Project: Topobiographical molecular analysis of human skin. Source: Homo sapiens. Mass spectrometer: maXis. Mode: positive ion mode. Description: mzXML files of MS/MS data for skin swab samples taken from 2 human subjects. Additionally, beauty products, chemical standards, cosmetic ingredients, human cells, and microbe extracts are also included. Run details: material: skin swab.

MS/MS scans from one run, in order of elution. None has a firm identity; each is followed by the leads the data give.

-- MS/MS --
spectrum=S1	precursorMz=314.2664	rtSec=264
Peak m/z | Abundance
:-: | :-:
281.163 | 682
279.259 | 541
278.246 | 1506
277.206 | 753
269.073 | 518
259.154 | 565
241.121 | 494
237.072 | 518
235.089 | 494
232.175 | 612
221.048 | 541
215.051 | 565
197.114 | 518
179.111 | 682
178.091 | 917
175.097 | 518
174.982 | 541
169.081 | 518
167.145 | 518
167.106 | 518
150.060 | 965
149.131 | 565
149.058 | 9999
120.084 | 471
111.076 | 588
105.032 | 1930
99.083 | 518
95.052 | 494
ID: Tentative composition C18H36NO3+. A better scan would help confirm this.

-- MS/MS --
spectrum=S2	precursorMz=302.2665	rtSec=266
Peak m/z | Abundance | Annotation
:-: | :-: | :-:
284.257 | 2384 | C17H34NO2+
283.152 | 1032 | 
267.248 | 3808 | 
267.162 | 783 | 
266.246 | 9999 | C17H32NO+
265.209 | 783 | 
256.116 | 818 | 
249.180 | 1032 | 
246.213 | 854 | 
242.107 | 997 | 
239.094 | 854 | 
236.239 | 2099 | C16H30N+
233.097 | 997 | 
229.071 | 783 | 
203.181 | 925 | 
170.145 | 925 | 
166.164 | 854 | 
165.087 | 783 | 
163.078 | 818 | 
161.139 | 818 | 
159.056 | 961 | 
156.051 | 783 | 
137.059 | 1246 | 
123.081 | 783 | C8H11O+
113.059 | 961 | C6H9O2+
105.028 | 890 | 
95.083 | 890 | C7H11+
93.059 | 1174 | 
ID: Tentative composition C17H36NO3+. A better scan would help confirm this.

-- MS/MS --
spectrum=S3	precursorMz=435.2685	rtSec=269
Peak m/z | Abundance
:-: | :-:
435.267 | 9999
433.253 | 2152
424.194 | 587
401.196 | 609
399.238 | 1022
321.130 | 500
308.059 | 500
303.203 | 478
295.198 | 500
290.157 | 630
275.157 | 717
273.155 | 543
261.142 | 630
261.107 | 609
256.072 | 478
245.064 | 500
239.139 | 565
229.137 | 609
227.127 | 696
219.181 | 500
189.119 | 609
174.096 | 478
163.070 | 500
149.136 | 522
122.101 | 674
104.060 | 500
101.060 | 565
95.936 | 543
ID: Tentative composition C23H40NaO6+. This ion alone may not settle the call.

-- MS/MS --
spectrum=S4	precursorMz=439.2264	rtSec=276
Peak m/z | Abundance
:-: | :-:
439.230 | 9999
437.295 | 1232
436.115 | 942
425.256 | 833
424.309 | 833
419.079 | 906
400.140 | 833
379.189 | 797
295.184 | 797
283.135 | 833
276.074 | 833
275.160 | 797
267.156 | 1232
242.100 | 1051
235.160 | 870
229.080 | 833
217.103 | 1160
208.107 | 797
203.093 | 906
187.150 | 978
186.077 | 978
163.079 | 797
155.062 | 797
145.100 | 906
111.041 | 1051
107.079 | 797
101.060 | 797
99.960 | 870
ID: Tentative composition C21H36NaO8+. This ion alone may not settle the call.

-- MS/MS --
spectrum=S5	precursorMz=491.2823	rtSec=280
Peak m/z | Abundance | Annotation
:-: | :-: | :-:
488.285 | 660 | 
488.253 | 685 | 
475.285 | 856 | 
474.282 | 1247 | 
473.270 | 5893 | C24H41O9+
459.328 | 685 | 
402.658 | 587 | 
402.218 | 1736 | 
401.213 | 3593 | C20H33O8+
307.271 | 611 | 
305.215 | 636 | 
279.155 | 562 | 
275.169 | 953 | 
274.169 | 1614 | 
273.168 | 9999 | C14H25O5+
265.174 | 587 | 
243.218 | 562 | 
235.117 | 636 | C10H19O6+
230.147 | 660 | 
227.158 | 685 | 
207.130 | 562 | 
201.112 | 3691 | C10H17O4+
167.037 | 562 | 
157.054 | 587 | 
130.052 | 660 | 
111.042 | 1955 | C6H7O2+
105.067 | 562 | 
101.060 | 1394 | C5H9O2+
ID: [M+H]+ of C24H42O10; best candidate, uncertain: O=C(CCCCC(=O)OCCCCOC(=O)CCCCC(=O)OCCCCO)OCCCCO. Class: Carboxylic acids and derivatives.
Structure candidates for C24H42O10 [M+H]+, most likely first: O=C(CCCCC(=O)OCCCCOC(=O)CCCCC(=O)OCCCCO)OCCCCO 59% | something else 41%

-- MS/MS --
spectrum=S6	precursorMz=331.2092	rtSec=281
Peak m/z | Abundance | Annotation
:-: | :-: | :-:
313.199 | 585 | C17H29O5+
288.159 | 712 | 
279.199 | 1323 | 
277.208 | 687 | 
275.200 | 636 | 
261.104 | 560 | 
249.183 | 560 | C16H25O2+
245.070 | 611 | 
229.074 | 560 | 
219.172 | 560 | C15H23O+
215.182 | 585 | 
190.123 | 636 | 
189.110 | 1577 | C9H17O4+
177.163 | 585 | C13H21+
171.099 | 2622 | C9H15O3+
167.034 | 560 | C8H7O4+
150.062 | 662 | 
149.059 | 9999 | C9H9O2+
143.105 | 1272 | C8H15O2+
141.085 | 1043 | 
134.071 | 585 | 
127.074 | 585 | C7H11O2+
125.096 | 1858 | C8H13O+
123.045 | 560 | 
115.074 | 687 | C6H11O2+
105.033 | 4504 | C7H5O+
99.091 | 534 | 
93.068 | 585 | C7H9+
ID: Tentative composition C17H31O6+. A better scan would help confirm this.

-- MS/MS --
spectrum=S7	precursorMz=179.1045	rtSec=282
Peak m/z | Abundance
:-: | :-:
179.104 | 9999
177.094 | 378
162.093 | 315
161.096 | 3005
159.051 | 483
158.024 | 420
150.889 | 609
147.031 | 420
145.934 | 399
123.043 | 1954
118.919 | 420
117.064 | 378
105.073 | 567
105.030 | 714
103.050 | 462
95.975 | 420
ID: Tentative composition C11H15O2+. A better scan would help confirm this.

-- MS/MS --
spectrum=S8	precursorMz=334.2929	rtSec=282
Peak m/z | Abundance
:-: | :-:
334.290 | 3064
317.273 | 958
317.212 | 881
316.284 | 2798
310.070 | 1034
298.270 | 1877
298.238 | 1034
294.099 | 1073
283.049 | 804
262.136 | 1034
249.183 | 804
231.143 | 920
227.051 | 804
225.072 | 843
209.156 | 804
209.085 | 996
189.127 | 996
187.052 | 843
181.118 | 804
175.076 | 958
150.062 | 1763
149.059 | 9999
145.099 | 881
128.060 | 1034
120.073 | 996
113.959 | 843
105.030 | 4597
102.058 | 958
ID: Tentative composition C18H40NO4+. This ion alone may not settle the call.

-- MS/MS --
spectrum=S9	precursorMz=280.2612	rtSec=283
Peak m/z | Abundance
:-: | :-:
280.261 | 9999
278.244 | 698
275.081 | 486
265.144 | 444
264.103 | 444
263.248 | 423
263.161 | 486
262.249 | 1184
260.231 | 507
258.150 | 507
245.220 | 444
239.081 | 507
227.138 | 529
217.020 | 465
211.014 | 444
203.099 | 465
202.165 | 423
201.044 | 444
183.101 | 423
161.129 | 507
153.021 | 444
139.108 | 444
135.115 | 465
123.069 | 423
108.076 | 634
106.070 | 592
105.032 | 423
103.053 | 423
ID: Tentative composition C18H34NO+. A better scan would help confirm this.

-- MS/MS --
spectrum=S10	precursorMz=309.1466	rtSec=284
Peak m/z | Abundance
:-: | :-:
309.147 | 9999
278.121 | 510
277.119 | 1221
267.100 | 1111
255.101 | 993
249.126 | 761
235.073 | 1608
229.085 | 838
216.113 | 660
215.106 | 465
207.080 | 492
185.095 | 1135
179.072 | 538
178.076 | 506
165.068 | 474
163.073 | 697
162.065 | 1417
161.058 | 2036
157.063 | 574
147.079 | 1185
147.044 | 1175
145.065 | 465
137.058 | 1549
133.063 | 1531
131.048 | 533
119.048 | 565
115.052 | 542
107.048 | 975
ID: Probably not a sample metabolite as such: calcium adduct ion, CaC12H29O4S+.

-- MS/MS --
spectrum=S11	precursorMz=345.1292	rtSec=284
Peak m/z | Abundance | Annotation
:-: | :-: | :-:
345.128 | 9999 | C19H21O6+ precursor
343.117 | 602 | 
336.170 | 370 | 
330.202 | 370 | 
327.277 | 370 | 
311.190 | 355 | 
309.143 | 555 | 
302.155 | 370 | 
284.120 | 432 | 
275.084 | 386 | 
261.136 | 370 | 
255.140 | 386 | 
245.188 | 432 | 
240.231 | 447 | 
225.087 | 401 | 
200.095 | 432 | 
177.089 | 617 | C11H13O2+
166.093 | 355 | 
164.077 | 895 | 
163.111 | 355 | C11H15O+
163.074 | 6479 | C10H11O2+
146.061 | 386 | 
117.070 | 509 | C9H9+
115.057 | 386 | 
107.086 | 370 | C8H11+
105.033 | 2715 | C7H5O+
98.973 | 370 | 
91.054 | 355 | C7H7+
ID: Tentative composition C19H21O6+. A better scan would help confirm this.

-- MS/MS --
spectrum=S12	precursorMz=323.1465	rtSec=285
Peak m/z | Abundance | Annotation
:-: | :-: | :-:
323.147 | 769 | C17H23O6+ precursor
304.153 | 769 | 
291.191 | 707 | 
287.009 | 707 | 
263.196 | 646 | 
258.096 | 646 | 
257.082 | 800 | C15H13O4+
252.126 | 677 | 
238.096 | 646 | 
233.115 | 646 | C14H17O3+
228.103 | 677 | 
227.093 | 769 | C11H15O5+
225.105 | 738 | 
209.156 | 646 | 
201.107 | 769 | 
191.110 | 707 | 
178.090 | 1016 | 
177.089 | 9999 | C11H13O2+
168.053 | 646 | 
165.132 | 1108 | 
147.094 | 646 | 
131.049 | 677 | C9H7O+
130.054 | 677 | 
109.099 | 769 | C8H13+
109.066 | 1046 | C7H9O+
105.033 | 2153 | C7H5O+
104.054 | 831 | 
98.977 | 738 | 
ID: Likely formula C17H22O6 ([M+H]+, ion C17H23O6+). A better scan would help confirm this.

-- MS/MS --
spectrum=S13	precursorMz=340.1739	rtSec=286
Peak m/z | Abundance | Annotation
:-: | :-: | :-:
338.337 | 694 | 
338.105 | 4480 | 
323.086 | 820 | 
321.683 | 726 | 
321.194 | 757 | 
305.173 | 1545 | 
295.088 | 726 | 
289.177 | 1230 | 
261.179 | 757 | 
240.236 | 788 | 
214.092 | 1041 | 
207.105 | 694 | 
195.102 | 726 | C11H15O3+
187.155 | 726 | 
185.129 | 726 | 
178.090 | 1324 | 
177.089 | 6152 | C11H13O2+
164.080 | 788 | 
163.075 | 9999 | C10H11O2+
162.000 | 662 | C4H4NO6+
150.060 | 757 | 
149.058 | 757 | C9H9O2+
137.092 | 757 | 
131.083 | 662 | C10H11+
123.056 | 726 | 
119.084 | 662 | C9H11+
106.037 | 1262 | 
105.033 | 4985 | C7H5O+
ID: Likely formula C17H22O6 ([M+NH4]+, ion C17H26NO6+). A better scan would help confirm this.

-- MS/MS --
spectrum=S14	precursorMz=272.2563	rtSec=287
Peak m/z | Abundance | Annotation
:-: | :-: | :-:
272.255 | 2812 | C16H34NO2+ precursor
270.180 | 898 | 
270.121 | 781 | 
269.024 | 742 | 
255.247 | 2851 | 
254.245 | 9999 | C16H32NO+
254.151 | 1250 | 
253.141 | 898 | 
253.096 | 781 | 
237.184 | 1055 | 
237.146 | 937 | 
231.110 | 820 | 
225.237 | 703 | 
224.237 | 2500 | C15H30N+
215.097 | 742 | 
214.136 | 937 | 
201.157 | 898 | 
201.047 | 742 | 
185.064 | 1016 | 
183.172 | 937 | C12H23O+
167.070 | 976 | 
153.129 | 742 | 
149.133 | 976 | C11H17+
137.099 | 820 | 
135.111 | 742 | 
121.097 | 1250 | 
105.032 | 976 | 
100.074 | 1016 | C5H10NO+
ID: The ion is C16H34NO2+. A better scan would help confirm this.

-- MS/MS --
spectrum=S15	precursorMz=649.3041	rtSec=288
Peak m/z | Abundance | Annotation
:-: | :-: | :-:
649.306 | 9999 | C30H49O15+ precursor
646.817 | 127 | 
613.318 | 182 | 
606.285 | 301 | 
605.275 | 508 | C28H45O14+
542.903 | 114 | 
433.206 | 144 | C20H33O10+
389.177 | 131 | C18H29O9+
345.158 | 114 | 
338.103 | 157 | 
337.103 | 928 | 
335.217 | 161 | C20H31O4+
291.177 | 131 | C14H27O6+
261.129 | 148 | 
243.141 | 114 | 
218.105 | 246 | 
217.105 | 911 | C10H17O5+
173.081 | 407 | C8H13O4+
167.106 | 110 | 
156.073 | 521 | 
155.069 | 2978 | C8H11O3+
137.056 | 297 | 
127.073 | 453 | C7H11O2+
113.060 | 313 | C6H9O2+
112.045 | 161 | 
111.042 | 1534 | C6H7O2+
101.056 | 148 | 
99.042 | 165 | C5H7O2+
ID: Tentative composition C30H49O15+.
Structure candidates for C30H48O15 [M+H]+, most likely first: O=C1CCCCC(=O)OCCOCCOC(=O)CCCCC(=O)OCCOCCOC(=O)CCCCC(=O)OCCOCCO1 (in silico) 22% | something else 78%

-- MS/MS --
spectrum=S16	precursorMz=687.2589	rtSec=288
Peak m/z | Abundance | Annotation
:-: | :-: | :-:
687.260 | 9999 | C30H48KO15+ precursor
685.335 | 1343 | 
684.318 | 1028 | 
635.440 | 1142 | 
547.164 | 743 | 
528.313 | 629 | 
522.662 | 657 | 
512.305 | 657 | 
475.254 | 629 | 
467.285 | 657 | 
461.263 | 629 | C25H42KO5+
430.747 | 685 | 
379.197 | 714 | 
367.416 | 685 | 
365.131 | 829 | 
349.198 | 714 | C20H29O5+
344.151 | 771 | 
340.214 | 629 | 
336.138 | 685 | 
328.199 | 714 | 
318.688 | 771 | 
317.164 | 657 | C21H26K+
306.871 | 829 | 
277.149 | 657 | 
247.088 | 714 | C16H16K+
227.128 | 943 | C12H19O4+
219.140 | 972 | 
192.001 | 800 | 
ID: Likely formula C30H48O15 ([M+K]+, ion C30H48KO15+). This ion alone may not settle the call.

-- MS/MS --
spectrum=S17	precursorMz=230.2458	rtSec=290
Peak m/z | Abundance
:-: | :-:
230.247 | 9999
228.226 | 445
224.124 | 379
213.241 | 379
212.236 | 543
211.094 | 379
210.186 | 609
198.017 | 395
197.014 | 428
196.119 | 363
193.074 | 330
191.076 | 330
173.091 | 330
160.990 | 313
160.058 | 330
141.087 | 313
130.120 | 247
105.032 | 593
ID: Tentative composition C14H32NO+. A better scan would help confirm this.

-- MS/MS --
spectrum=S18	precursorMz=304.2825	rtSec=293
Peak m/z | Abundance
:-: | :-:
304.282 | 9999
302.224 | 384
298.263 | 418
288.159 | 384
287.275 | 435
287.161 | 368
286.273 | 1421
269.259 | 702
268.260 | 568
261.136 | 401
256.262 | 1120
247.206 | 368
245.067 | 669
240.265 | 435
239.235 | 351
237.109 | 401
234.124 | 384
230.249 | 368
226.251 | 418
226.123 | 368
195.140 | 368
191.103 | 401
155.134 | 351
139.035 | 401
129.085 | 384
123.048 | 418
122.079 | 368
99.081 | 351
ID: Tentative composition C17H38NO3+. A better scan would help confirm this.

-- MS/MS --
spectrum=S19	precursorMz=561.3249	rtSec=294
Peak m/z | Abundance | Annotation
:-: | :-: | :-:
559.331 | 1437 | 
544.317 | 1888 | 
543.316 | 9999 | C28H47O10+
526.311 | 1622 | 
525.303 | 4521 | C28H45O9+
441.252 | 1356 | 
416.235 | 1250 | 
415.227 | 3962 | C21H35O8+
402.221 | 1437 | 
401.213 | 7367 | C20H33O8+
388.242 | 1595 | 
387.237 | 4841 | C20H35O7+
383.203 | 1568 | C20H31O7+
374.228 | 1568 | 
373.223 | 6967 | C19H33O7+
370.235 | 1223 | 
369.227 | 2074 | C20H33O6+
356.215 | 2473 | 
355.211 | 3325 | C19H31O6+
337.104 | 1516 | 
245.137 | 1994 | C12H21O5+
243.161 | 1117 | 
231.123 | 1568 | C11H19O5+
227.127 | 4575 | C12H19O4+
214.115 | 1144 | 
213.112 | 3830 | C11H17O4+
189.112 | 1304 | C9H17O4+
125.095 | 2313 | C8H13O+
ID: Tentative composition C28H49O11+.
